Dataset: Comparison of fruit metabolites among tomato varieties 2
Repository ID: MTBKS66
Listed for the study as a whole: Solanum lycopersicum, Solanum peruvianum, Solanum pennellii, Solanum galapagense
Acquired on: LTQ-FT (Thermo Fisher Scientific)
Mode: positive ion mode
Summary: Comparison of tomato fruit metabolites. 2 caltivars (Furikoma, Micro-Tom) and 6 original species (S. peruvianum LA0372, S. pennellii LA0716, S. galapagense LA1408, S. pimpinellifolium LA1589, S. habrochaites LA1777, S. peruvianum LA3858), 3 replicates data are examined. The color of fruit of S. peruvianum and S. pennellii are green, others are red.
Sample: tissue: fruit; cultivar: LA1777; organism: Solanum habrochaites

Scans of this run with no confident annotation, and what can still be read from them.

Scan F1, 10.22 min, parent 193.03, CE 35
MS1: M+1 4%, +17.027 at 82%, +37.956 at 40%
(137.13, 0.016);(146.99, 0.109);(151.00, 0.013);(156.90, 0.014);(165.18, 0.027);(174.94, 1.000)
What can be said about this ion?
Reads as inorganic or metal-containing ion. Estimated probability 0.65.

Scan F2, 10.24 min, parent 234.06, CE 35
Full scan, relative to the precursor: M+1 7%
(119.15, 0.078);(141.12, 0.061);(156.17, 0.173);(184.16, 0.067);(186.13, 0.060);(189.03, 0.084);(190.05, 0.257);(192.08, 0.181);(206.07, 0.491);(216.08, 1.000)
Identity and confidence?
Ion formula probably C8H12NO7+. This ion alone may not settle the call.

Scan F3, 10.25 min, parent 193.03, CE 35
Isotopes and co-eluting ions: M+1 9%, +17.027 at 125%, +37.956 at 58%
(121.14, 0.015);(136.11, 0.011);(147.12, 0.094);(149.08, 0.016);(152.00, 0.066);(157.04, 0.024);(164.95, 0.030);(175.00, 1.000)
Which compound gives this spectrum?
Ion formula probably C6H9O7+. A better scan would help confirm this.

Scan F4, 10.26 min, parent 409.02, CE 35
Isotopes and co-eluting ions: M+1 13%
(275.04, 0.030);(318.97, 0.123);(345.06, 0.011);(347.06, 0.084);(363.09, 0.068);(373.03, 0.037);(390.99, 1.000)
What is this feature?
Reads as inorganic or metal-containing ion. A better scan would help confirm this. Estimated probability 0.78.

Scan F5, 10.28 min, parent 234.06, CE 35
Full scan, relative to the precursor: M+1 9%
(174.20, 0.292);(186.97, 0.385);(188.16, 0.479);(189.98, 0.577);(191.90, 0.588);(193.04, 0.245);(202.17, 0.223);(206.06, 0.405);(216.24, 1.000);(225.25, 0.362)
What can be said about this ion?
Ion formula probably C8H12NO7+. This ion alone may not settle the call.

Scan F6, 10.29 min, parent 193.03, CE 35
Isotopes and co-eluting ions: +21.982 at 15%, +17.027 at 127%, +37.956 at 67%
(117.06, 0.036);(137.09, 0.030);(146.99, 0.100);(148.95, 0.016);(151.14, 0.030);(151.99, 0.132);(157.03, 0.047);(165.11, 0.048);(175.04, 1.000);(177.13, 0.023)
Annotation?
Ion formula probably C6H9O7+. A better scan would help confirm this.

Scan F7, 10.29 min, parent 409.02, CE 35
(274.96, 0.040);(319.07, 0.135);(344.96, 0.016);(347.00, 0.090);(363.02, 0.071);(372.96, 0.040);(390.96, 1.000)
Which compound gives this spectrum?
Reads as inorganic or metal-containing ion. A better scan would help confirm this. Estimated probability 0.78.

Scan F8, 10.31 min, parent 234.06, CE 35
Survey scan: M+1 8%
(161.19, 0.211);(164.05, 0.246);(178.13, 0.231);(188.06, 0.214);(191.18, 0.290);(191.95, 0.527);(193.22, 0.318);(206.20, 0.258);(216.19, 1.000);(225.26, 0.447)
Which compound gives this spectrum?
Ion formula probably C8H12NO7+. This ion alone may not settle the call.
